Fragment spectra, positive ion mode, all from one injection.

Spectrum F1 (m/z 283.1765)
83.049|10000 = C5H7O+; 85.065|439 = C5H9O+; 87.044|1121 = C4H7O2+
89.060|1015 = C4H9O2+; 101.060|1807 = C5H9O2+; 113.060|762 = C6H9O2+
115.075|566 = C6H11O2+; 127.075|1760 = C7H11O2+; 129.090|356
141.091|912 = C8H13O2+; 145.086|381; 159.101|512
225.111|437; 255.031|685
C12H27O7+; most likely C12H26O7 as [M+H]+. No structure assigned. This scan alone may not settle the call. Confidence 0.79. It comes off at 85 s.

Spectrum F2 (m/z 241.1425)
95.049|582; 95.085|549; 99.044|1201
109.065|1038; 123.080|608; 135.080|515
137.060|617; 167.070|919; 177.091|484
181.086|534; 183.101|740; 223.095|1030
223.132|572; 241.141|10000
Mass differences fit H2O to 223.132, C6H10O4 to 95.085. By mass alone: 167.070 C9H11O3+, 135.080 C9H11O+, 123.080 C8H11O+, 109.065 C7H9O+, 99.044 C5H7O2+, 95.085 C7H11+, 95.049 C6H7O+. It comes off at 87 s.

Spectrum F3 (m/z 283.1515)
83.049|1624 = C5H7O+; 89.060|198 = C4H9O2+; 101.060|250 = C5H9O2+
113.059|166 = C6H9O2+; 127.075|252 = C7H11O2+; 141.090|146 = C8H13O2+
142.979|133; 183.010|167; 225.110|707 = C10H18NaO4+ (loss of C3H6O)
237.042|162; 255.031|462; 265.105|159
265.140|608 = C13H22NaO4+ (loss of H2O); 283.151|10000 = C13H24NaO5+ precursor
C13H24NaO5+; most likely C13H24O5 as [M+Na]+. No structure assigned. Confidence 0.75. It comes off at 89 s.

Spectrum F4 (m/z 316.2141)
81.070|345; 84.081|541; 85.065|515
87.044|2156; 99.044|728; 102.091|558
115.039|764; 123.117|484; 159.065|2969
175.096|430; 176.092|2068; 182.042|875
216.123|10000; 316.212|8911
By mass alone: 115.039 C5H7O3+, 102.091 C5H12NO+, 99.044 C5H7O2+, 87.044 C4H7O2+, 85.065 C5H9O+, 84.081 C5H10N+. It comes off at 90 s.

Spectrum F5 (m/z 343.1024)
81.034|1309 = C5H5O+; 85.029|419 = C4H5O2+; 95.049|141
97.028|152; 99.044|242; 109.028|542 = C6H5O2+
123.044|219; 127.039|130; 140.047|1111 = C7H8O3+•
155.070|587 = C8H11O3+; 171.065|354; 181.049|10000 = C9H9O4+
199.060|372; 325.092|1384 = C15H17O8+ (loss of H2O)
Tentatively COc1cc(C(=O)OCC2OC(O)C(O)C(O)C2O)cc(OC)c1O or a related isomer (C15H20O10, [M+H-H2O]+). Confidence 0.59. It comes off at 98 s.
Candidates for C15H20O10 [M+H-H2O]+, with the chance of each: 0.59 COc1cc(C(=O)OCC2OC(O)C(O)C(O)C2O)cc(OC)c1O | 0.05 Benzoic acid + 1O, 2MeO, O-Hex, COc1cc(C(=O)OC2OC(CO)C(O)C(O)C2O)cc(OC)c1O | 0.36 other

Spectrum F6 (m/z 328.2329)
87.044|171; 89.060|9458 = C4H9O2+; 107.070|251
133.086|6465 = C6H13O3+; 151.096|103; 177.112|2124 = C8H17O4+
195.123|398; 221.138|123; 239.149|494 = C10H23O6+ (loss of C4H11NO)
283.175|10000 = C12H27O7+ (loss of C2H7N); 328.233|809 = C14H34NO7+ precursor
[M+NH4]+ of C14H30O7; best candidate, uncertain: CCOCCOCCOCCOCCOCCOCCO. Likely class: Organooxygen compounds. Confidence 0.63. It comes off at 107 s.
Candidates for C14H30O7 [M+NH4]+, with the chance of each: 0.63 CCOCCOCCOCCOCCOCCOCCO | 0.37 other

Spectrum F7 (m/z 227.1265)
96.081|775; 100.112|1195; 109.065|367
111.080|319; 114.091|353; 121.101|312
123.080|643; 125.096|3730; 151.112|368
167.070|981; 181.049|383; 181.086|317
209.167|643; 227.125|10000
By mass alone: 167.070 C9H11O3+, 151.112 C10H15O+, 125.096 C8H13O+, 123.080 C8H11O+, 121.101 C9H13+, 111.080 C7H11O+, 109.065 C7H9O+, 96.081 C6H10N+. It comes off at 110 s.

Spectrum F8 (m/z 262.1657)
86.060|1984; 88.076|4469; 99.044|1665 = C5H7O2+
113.034|3867; 200.164|10000 = C11H22NO2+ (loss of CH2O3); 200.999|1875
201.826|1778; 244.094|2788
Ion formula probably C12H24NO5+. This scan alone may not settle the call. Confidence 0.82. It comes off at 111 s.

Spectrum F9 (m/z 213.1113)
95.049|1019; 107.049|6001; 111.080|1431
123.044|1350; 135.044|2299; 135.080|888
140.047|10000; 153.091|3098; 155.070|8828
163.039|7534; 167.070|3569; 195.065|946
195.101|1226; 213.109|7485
Mass differences fit H2O to 195.101, C2H6O to 167.070, C2H4O2 to 153.091. By mass alone: 155.070 C8H11O3+, 153.091 C9H13O2+, 135.080 C9H11O+, 123.044 C7H7O2+, 111.080 C7H11O+, 107.049 C7H7O+, 95.049 C6H7O+. It comes off at 113 s.

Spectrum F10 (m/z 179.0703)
91.054|703 = C7H7+ (loss of C3H4O3); 105.070|650 = C8H9+ (loss of C2H2O3); 119.049|4248 = C8H7O+ (loss of C2H4O2)
119.085|851; 133.101|1532; 135.080|373
137.096|914; 147.044|10000 = C9H7O2+ (loss of CH4O); 151.075|673 = C9H11O2+ (loss of CO)
151.112|905; 161.060|386; 161.079|870
161.096|853; 179.070|1577 = C10H11O3+ precursor
Tentatively Methyl 4-hydroxycinnamate, COC(=O)C=Cc1ccc(O)cc1 or a related isomer (C10H10O3, [M+H]+). Confidence 0.54. It comes off at 114 s.
Candidates for C10H10O3 [M+H]+, with the chance of each: 0.34 Methyl 4-hydroxycinnamate, COC(=O)C=Cc1ccc(O)cc1 | 0.07 Coniferyl aldehyde, COc1cc(C=CC=O)ccc1O | 0.59 other

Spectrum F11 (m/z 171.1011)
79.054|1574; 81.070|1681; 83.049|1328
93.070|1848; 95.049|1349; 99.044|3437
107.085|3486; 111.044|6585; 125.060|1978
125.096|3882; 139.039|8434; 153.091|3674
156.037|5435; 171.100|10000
Mass differences fit H2O to 153.091, CH2O2 to 125.096, C2H6O to 125.060, CH2O2 + H2O to 107.085. By mass alone: 153.091 C9H13O2+, 125.096 C8H13O+, 125.060 C7H9O2+, 111.044 C6H7O2+, 107.085 C8H11+, 99.044 C5H7O2+, 95.049 C6H7O+, 93.070 C7H9+, 83.049 C5H7O+, 81.070 C6H9+, 79.054 C6H7+. It comes off at 115 s.

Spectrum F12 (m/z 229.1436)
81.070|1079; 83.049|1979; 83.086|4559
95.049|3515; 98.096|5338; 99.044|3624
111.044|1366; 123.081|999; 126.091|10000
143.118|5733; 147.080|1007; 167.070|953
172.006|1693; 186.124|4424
C12H21O4+; most likely C12H20O4 as [M+H]+. No structure assigned. It comes off at 121 s.

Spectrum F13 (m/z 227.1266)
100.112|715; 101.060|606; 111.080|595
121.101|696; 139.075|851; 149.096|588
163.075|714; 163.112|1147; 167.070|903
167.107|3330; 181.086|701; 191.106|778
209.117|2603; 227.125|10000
Mass differences fit H2O to 209.117, 2 H2O to 191.106, CH2O2 + H2O to 163.112. By mass alone: 163.112 C11H15O+, 149.096 C10H13O+, 121.101 C9H13+, 111.080 C7H11O+, 101.060 C5H9O2+. It comes off at 126 s.

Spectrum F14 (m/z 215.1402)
83.086|184; 85.040|1577 = C3H5N2O+; 93.070|329
95.049|175; 95.085|1941 = C7H11+; 99.044|444 = C5H7O2+
109.101|936 = C8H13+; 119.085|178; 126.128|175
137.096|432 = C9H13O+ (loss of CH6N2O2); 154.123|1058 = C9H16NO+ (loss of CH3NO2); 155.107|10000 = C9H15O2+ (loss of CH4N2O)
197.130|228; 215.140|9019 = C10H19N2O3+ precursor
Ion formula probably C10H19N2O3+. Confidence 0.83. It comes off at 133 s.

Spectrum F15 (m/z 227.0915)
95.049|335; 123.044|909 = C7H7O2+; 140.047|4377 = C7H8O3+•
153.055|159; 155.070|5122 = C8H11O3+ (loss of C3H4O2); 167.070|293
167.107|243; 171.065|305; 173.081|146
179.070|263; 181.049|10000 = C9H9O4+ (loss of C2H6O); 209.081|2019 = C11H13O4+ (loss of H2O)
209.114|232; 227.091|1184 = C11H15O5+ precursor
Tentatively COc1cc(C(=O)CCO)cc(OC)c1O or a related isomer (C11H14O5, [M+H]+). Confidence 0.50. It comes off at 138 s.
Candidates for C11H14O5 [M+H]+, with the chance of each: 0.40 COc1cc(C(=O)CCO)cc(OC)c1O | 0.60 other

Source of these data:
Study organism: Homo sapiens
Mass spectrometer: Q Exactive
Study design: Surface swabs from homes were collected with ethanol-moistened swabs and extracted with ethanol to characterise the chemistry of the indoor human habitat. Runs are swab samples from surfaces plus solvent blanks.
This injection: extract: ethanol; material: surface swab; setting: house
Study: Homechem LCMS data
